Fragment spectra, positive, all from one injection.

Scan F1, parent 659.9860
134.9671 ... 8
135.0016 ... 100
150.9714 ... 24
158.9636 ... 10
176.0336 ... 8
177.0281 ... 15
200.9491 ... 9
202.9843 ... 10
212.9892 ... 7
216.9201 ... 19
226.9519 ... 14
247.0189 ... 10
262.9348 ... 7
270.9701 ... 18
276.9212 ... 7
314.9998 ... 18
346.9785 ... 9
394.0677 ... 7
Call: Reads as inorganic or metal-containing ion. A better scan would help confirm this. Confidence 0.76. tR 0.3 min.

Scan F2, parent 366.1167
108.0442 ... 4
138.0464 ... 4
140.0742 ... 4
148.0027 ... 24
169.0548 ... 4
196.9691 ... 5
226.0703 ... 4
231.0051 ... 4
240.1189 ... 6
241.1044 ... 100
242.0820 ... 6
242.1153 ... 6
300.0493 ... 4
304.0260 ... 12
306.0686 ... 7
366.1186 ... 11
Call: Tentatively N-Fructosyl tyrosine, O=C(O)C(Cc1ccc(O)cc1)NCC1(O)OC(CO)C(O)C1O or a related isomer (C15H21NO8, [M+Na]+). Another ion of the same compound would help confirm this. Confidence 0.58. tR 0.5 min.
Assigned peaks: 242.0820 C14H12NO3+ loss of CH9NaO5; 242.1153 C13H17NNaO2+ loss of C2H4O6; 366.1186 precursor

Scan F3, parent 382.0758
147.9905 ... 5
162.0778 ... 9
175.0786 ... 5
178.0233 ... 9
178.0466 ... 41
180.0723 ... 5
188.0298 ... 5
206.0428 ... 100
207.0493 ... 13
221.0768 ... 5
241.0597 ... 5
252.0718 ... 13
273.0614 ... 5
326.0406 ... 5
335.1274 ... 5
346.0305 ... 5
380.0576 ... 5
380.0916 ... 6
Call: Ion C16H16NO10+, likely [M+H]+ of C16H15NO10; structure open. A better scan would help confirm this. Confidence 0.92. tR 0.7 min.
Assigned peaks: 206.0428 C10H8NO4+ loss of C6H8O6; 207.0493 C7H11O7+ loss of C9H5NO3; 273.0614 C11H13O8+ loss of C5H3NO2

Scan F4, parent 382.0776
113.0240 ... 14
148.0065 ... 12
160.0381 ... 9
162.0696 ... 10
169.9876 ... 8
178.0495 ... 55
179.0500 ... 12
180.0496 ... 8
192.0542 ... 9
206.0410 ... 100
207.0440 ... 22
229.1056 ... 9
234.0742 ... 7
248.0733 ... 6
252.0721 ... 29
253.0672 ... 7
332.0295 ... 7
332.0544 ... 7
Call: Ion C16H16NO10+, likely [M+H]+ of C16H15NO10; structure open. A better scan would help confirm this. Confidence 0.90. tR 0.7 min.
Assigned peaks: 113.0240 C5H5O3+; 160.0381 C9H6NO2+; 178.0495 C9H8NO3+; 180.0496 C5H10NO6+; 234.0742 C12H12NO4+ loss of C4H4O6

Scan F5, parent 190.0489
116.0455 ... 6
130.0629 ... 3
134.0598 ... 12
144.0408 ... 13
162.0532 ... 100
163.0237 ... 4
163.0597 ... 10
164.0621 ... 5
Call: [M+H]+ of C10H7NO3, probably Kynurenic acid, O=C(O)c1cc(=O)c2ccccc2[nH]1. Class: Quinolines and derivatives. Confidence 0.79. tR 1.2 min.
Assigned peaks: 134.0598 C8H8NO+ loss of C2O2; 162.0532 C9H8NO2+ loss of CO
Ranked candidates for C10H7NO3 [M+H]+: Kynurenic acid, O=C(O)c1cc(=O)c2ccccc2[nH]1 79%; 8-hydroxy-2-quinolinecarboxylic acid, O=C(O)c1ccc2cccc(O)c2n1 5%; other 16%

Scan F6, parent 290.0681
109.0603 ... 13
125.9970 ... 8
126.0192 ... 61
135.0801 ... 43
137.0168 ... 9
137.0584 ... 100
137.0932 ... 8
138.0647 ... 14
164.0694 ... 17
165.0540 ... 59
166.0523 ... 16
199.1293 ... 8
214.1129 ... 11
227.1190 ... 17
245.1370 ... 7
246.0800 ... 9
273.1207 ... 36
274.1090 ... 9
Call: Ion C11H16NO6S+, likely [M+H]+ of C11H15NO6S; structure open. Confidence 0.79. tR 1.7 min.
Assigned peaks: 126.0192 C5H4NO3+ loss of C6H12O3S; 135.0801 C9H11O+ loss of C2H5NO5S; 137.0584 C8H9O2+ loss of C3H7NO4S; 164.0694 C9H10NO2+ loss of C2H6O4S; 165.0540 C9H9O3+ loss of C2H7NO3S; 166.0523 C5H12NO3S+ loss of C6H4O3; 246.0800 C10H16NO4S+ loss of CO2

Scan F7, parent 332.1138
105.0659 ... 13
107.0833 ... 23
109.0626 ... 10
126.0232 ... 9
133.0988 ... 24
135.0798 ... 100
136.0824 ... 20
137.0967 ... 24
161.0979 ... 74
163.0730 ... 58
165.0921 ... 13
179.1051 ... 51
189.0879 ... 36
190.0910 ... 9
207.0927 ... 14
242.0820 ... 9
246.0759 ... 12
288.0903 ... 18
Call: Best ion formula, uncertain: C14H22NO6S+. Confidence 0.54. tR 1.7 min.
Assigned peaks: 126.0232 C2H8NO3S+; 135.0798 C9H11O+ loss of C5H11NO5S; 137.0967 C9H13O+ loss of C5H9NO5S; 161.0979 C8H17OS+ loss of C6H5NO5; 165.0921 C10H13O2+ loss of C4H9NO4S; 179.1051 C11H15O2+ loss of C3H7NO4S; 246.0759 C13H12NO4+ loss of CH10O2S; 288.0903 C12H18NO5S+ loss of C2H4O

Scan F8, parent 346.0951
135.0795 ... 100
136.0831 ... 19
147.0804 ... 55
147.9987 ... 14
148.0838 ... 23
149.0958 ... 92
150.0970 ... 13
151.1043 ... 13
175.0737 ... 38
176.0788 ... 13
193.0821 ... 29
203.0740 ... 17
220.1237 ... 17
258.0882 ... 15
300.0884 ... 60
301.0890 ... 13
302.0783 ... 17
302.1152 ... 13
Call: Neutral losses: CH2O2 to 300.0884. Formula: undetermined. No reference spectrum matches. tR 2.0 min.

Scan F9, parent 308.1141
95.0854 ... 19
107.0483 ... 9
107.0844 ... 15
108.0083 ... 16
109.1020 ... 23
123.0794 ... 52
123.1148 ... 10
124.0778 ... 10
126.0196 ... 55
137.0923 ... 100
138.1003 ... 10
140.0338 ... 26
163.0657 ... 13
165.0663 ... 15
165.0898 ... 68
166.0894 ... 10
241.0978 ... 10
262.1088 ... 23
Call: Neutral losses: CH2O2 to 262.1088. By mass alone: 109.1020 C8H13+, 95.0854 C7H11+. Formula: undetermined. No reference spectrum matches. tR 2.6 min.

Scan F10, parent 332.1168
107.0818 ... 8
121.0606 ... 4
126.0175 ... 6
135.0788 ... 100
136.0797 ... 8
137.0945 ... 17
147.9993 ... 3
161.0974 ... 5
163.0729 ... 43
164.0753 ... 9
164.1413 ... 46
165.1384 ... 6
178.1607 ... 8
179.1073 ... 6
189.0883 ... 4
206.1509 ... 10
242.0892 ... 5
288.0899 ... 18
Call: Best ion formula, uncertain: C14H22NO6S+. A better scan would help confirm this. Confidence 0.79. tR 2.6 min.
Assigned peaks: 126.0175 C5H4NO3+; 135.0788 C9H11O+ loss of C5H11NO5S; 137.0945 C9H13O+ loss of C5H9NO5S; 161.0974 C11H13O+ loss of C3H9NO5S; 179.1073 C11H15O2+ loss of C3H7NO4S; 288.0899 C12H18NO5S+ loss of C2H4O

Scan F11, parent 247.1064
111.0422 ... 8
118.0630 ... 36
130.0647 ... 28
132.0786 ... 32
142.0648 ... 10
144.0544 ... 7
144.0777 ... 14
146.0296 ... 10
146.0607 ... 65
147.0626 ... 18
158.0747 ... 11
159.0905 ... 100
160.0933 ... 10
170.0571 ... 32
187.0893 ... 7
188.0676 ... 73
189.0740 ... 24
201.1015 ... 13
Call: Tentatively Indolelactic acid, O=C(O)C(O)Cc1c[nH]c2ccccc12 (C11H11NO3, [M+CH3CN+H]+). Another ion of the same compound would help confirm this. Confidence 0.50. tR 3.1 min.
Assigned peaks: 130.0647 C9H8N+ loss of C4H7NO3; 142.0648 C10H8N+ loss of C3H7NO3; 146.0607 C9H8NO+ loss of C4H7NO2; 159.0905 C10H11N2+ loss of C3H4O3; 201.1015 C12H13N2O+ loss of CH2O2

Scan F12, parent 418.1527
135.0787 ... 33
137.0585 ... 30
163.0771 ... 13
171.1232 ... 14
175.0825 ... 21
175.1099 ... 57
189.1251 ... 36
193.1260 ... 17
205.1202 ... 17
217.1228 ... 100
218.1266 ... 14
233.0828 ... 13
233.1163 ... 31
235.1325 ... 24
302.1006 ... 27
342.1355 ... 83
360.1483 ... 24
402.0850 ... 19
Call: Formula: undetermined. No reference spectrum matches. tR 3.1 min.

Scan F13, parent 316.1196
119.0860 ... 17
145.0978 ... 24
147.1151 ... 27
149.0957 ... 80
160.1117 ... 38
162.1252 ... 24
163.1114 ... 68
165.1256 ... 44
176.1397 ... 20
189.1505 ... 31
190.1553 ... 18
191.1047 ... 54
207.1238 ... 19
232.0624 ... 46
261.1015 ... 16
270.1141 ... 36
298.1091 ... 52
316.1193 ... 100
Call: Ion C14H22NO5S+, likely [M+H]+ of C14H21NO5S; structure open. A better scan would help confirm this. Confidence 0.76. tR 3.2 min.
Assigned peaks: 119.0860 C9H11+ loss of C5H11NO5S; 147.1151 C11H15+ loss of C3H7NO5S; 149.0957 C10H13O+ loss of C4H9NO4S; 160.1117 C11H14N+ loss of C3H8O5S; 163.1114 C11H15O+ loss of C3H7NO4S; 165.1256 C11H17O+ loss of C3H5NO4S; 191.1047 C12H15O2+ loss of C2H7NO3S; 207.1238 C9H19O5+ loss of C5H3NS; 232.0624 C9H14NO4S+ loss of C5H8O; 270.1141 C13H20NO3S+ loss of CH2O2; 298.1091 C14H20NO4S+ loss of H2O; 316.1193 precursor

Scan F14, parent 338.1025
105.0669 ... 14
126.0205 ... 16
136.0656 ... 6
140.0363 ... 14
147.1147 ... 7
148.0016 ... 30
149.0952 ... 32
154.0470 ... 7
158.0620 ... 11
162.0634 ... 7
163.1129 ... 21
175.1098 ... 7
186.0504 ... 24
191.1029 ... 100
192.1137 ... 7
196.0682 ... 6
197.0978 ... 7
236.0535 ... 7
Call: Ion C14H21NNaO5S+, likely [M+Na]+ of C14H21NO5S; structure open. Another ion of the same compound would help confirm this. Confidence 0.70. tR 3.2 min.
Assigned peaks: 126.0205 C2H8NO3S+; 140.0363 C3H10NO3S+ loss of C11H11NaO2; 149.0952 C10H13O+ loss of C4H8NNaO4S; 154.0470 C5H9NNaO3+ loss of C9H12O2S; 163.1129 C11H15O+ loss of C3H6NNaO4S; 191.1029 C10H16NaO2+ loss of C4H5NO3S; 236.0535 C9H11NNaO5+ loss of C5H10S

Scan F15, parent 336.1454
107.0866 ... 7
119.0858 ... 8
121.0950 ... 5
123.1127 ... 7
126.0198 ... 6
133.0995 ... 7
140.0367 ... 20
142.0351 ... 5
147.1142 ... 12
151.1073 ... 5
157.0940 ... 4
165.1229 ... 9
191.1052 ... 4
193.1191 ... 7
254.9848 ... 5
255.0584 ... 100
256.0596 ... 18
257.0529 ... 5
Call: By mass alone: 119.0858 C9H11+, 107.0866 C8H11+. Formula: undetermined. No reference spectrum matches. tR 3.4 min.

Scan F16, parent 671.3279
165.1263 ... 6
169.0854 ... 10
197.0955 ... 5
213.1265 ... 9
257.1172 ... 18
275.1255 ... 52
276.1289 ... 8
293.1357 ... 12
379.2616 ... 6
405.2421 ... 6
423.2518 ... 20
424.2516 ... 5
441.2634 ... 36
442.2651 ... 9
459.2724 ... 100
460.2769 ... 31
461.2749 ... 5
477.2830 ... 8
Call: Best ion formula, uncertain: C33H51O14+. Confidence 0.56. tR 3.6 min.
Assigned peaks: 165.1263 C11H17O+; 169.0854 C9H13O3+; 197.0955 C14H13O+; 213.1265 C15H17O+; 257.1172 C16H17O3+; 275.1255 C16H19O4+; 293.1357 C16H21O5+; 379.2616 C26H35O2+; 441.2634 C27H37O5+; 459.2724 C27H39O6+; 477.2830 C27H41O7+ loss of C6H10O7

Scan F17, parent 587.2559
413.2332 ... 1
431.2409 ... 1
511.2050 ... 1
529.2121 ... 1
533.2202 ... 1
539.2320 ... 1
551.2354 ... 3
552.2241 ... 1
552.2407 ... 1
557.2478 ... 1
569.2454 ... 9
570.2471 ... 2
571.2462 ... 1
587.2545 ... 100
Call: Neutral losses: H2O to 569.2454, 2 H2O to 551.2354. Formula: undetermined. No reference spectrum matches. tR 3.8 min.

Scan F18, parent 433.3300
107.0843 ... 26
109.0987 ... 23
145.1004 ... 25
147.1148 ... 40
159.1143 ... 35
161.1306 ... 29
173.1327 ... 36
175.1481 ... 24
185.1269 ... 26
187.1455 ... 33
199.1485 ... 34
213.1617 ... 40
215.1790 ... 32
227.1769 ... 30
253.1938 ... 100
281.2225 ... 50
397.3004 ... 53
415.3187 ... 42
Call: The ion is C27H45O4+. Much of the strong signal is not assigned to this ion. tR 3.9 min.

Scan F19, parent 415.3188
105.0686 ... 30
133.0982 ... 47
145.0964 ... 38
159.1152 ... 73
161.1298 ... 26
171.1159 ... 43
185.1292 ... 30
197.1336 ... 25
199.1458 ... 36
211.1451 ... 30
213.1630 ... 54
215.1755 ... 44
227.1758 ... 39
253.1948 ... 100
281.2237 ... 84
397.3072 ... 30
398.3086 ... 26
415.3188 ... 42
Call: The ion is C27H43O3+. A better scan would help confirm this. Confidence 0.97. tR 3.9 min.
Assigned peaks: 105.0686 C8H9+; 159.1152 C12H15+; 171.1159 C13H15+; 197.1336 C15H17+; 199.1458 C15H19+; 213.1630 C16H21+; 253.1948 C19H25+ loss of C8H18O3; 281.2237 C21H29+ loss of C6H14O3; 397.3072 C27H41O2+ loss of H2O; 415.3188 precursor

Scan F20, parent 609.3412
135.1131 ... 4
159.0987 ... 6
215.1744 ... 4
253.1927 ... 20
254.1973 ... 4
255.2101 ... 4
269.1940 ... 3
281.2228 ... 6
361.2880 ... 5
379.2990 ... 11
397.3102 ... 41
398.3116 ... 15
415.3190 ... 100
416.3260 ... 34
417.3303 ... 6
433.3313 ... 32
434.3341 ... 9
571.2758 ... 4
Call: Best ion formula, uncertain: C40H46N2NaO2+. Another ion of the same compound would help confirm this. tR 4.0 min.

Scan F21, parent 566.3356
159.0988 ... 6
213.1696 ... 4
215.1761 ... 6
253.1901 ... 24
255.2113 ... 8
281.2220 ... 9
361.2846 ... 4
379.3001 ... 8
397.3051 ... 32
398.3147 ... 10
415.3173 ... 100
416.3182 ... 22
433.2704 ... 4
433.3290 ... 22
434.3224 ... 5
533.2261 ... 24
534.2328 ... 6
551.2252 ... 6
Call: The ion is C27H52NO9S+. Another ion of the same compound would help confirm this. tR 4.1 min.

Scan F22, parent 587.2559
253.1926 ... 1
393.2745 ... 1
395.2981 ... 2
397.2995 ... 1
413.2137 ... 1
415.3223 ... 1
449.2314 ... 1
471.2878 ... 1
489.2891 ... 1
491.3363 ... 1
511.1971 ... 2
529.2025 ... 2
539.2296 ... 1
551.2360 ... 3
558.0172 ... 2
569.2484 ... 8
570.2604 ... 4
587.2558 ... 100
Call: Neutral losses: H2O to 569.2484, 2 H2O to 551.2360. Formula: undetermined. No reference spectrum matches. tR 4.3 min.

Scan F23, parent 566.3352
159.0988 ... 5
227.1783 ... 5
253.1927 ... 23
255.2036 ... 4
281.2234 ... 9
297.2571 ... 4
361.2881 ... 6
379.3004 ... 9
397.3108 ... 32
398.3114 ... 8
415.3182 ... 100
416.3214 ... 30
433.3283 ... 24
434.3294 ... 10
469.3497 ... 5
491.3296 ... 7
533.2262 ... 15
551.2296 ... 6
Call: The ion is C27H52NO9S+. tR 4.4 min.

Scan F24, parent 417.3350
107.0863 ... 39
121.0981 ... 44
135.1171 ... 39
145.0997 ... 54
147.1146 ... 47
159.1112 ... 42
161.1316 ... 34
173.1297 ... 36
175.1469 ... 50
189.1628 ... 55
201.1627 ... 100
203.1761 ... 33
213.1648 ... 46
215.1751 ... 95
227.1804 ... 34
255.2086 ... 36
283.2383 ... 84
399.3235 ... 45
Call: The ion is C27H45O3+. A better scan would help confirm this. Confidence 0.98. tR 4.6 min.
Assigned peaks: 107.0863 C8H11+; 135.1171 C10H15+; 145.0997 C11H13+; 161.1316 C12H17+; 175.1469 C13H19+; 189.1628 C14H21+; 201.1627 C15H21+; 213.1648 C16H21+; 227.1804 C17H23+ loss of C10H22O3; 255.2086 C19H27+ loss of C8H18O3; 399.3235 C27H43O2+ loss of H2O

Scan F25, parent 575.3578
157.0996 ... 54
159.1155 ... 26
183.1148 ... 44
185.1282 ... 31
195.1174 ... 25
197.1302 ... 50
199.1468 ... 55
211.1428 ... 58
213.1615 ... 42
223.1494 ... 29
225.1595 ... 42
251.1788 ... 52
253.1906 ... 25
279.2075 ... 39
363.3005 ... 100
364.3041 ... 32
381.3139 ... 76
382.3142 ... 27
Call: Best ion formula, uncertain: C33H51O8+. Confidence 0.62. tR 4.6 min.
Assigned peaks: 157.0996 C12H13+; 159.1155 C12H15+; 183.1148 C14H15+; 195.1174 C15H15+; 197.1302 C15H17+; 199.1468 C15H19+; 213.1615 C16H21+; 223.1494 C17H19+; 251.1788 C19H23+; 363.3005 C27H39+; 381.3139 C27H41O+ loss of C6H10O7

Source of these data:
Source given for the study: animalia
Instrument: maXis
Preparation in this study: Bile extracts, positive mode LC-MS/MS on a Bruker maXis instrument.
Method: positive mode LC-MS/MS, maXis
Material: bile
Study: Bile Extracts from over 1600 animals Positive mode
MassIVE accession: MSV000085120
